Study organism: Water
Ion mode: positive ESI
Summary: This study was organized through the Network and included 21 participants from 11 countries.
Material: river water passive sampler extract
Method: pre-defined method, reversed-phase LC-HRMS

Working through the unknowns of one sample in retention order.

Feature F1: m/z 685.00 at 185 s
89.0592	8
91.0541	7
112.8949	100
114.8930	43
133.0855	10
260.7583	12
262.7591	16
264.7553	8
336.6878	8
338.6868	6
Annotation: Reads as inorganic or metal-containing ion.

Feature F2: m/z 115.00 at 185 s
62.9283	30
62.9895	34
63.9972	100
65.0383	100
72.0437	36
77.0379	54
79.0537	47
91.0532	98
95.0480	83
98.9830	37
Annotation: Formula: undetermined. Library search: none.

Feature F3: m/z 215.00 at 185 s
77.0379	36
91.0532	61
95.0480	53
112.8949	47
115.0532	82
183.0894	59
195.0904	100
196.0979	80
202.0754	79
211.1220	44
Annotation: Formula: undetermined. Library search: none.

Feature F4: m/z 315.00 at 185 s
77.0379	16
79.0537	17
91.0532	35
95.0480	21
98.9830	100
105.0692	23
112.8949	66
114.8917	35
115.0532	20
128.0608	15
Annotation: Reads as inorganic or metal-containing ion. A better scan would help confirm this.

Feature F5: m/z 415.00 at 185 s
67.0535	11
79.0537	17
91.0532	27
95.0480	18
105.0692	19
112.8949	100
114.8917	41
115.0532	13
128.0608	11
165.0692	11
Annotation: Formula: undetermined. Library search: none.

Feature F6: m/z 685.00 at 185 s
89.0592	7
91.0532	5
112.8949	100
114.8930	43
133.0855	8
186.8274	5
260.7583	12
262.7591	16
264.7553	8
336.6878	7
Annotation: Reads as inorganic or metal-containing ion.

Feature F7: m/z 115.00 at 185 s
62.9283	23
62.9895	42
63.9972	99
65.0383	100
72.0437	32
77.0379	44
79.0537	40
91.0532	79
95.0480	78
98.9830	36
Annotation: Formula: undetermined. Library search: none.

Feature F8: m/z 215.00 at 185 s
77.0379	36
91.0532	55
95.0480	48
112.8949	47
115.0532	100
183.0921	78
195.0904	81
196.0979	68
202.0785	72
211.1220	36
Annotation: Formula: undetermined. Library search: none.

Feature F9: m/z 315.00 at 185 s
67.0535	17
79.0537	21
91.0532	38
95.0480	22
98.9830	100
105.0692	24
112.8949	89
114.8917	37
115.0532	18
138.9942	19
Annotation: Reads as inorganic or metal-containing ion. A better scan would help confirm this.

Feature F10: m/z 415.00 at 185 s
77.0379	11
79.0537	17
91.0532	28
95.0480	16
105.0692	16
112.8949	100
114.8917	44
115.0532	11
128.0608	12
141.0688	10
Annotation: Formula: undetermined. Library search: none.

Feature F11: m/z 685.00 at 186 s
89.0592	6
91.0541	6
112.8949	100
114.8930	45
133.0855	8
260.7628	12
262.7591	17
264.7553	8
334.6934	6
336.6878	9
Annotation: Reads as inorganic or metal-containing ion.

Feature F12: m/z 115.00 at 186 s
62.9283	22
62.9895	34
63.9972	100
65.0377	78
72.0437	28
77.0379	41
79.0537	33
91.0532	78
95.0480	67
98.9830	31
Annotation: Formula: undetermined. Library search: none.

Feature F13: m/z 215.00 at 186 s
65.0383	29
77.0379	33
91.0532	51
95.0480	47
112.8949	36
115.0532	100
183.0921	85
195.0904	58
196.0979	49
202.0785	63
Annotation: Fragments with one fitting formula: 65.0383 C5H5+. Formula: undetermined. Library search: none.

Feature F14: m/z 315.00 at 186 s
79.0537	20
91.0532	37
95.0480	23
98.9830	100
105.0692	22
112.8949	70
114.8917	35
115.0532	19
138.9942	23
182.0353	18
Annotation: Reads as inorganic or metal-containing ion. A better scan would help confirm this.

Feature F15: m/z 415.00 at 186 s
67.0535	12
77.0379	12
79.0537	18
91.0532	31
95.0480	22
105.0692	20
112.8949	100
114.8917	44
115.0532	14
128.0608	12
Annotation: Formula: undetermined. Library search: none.
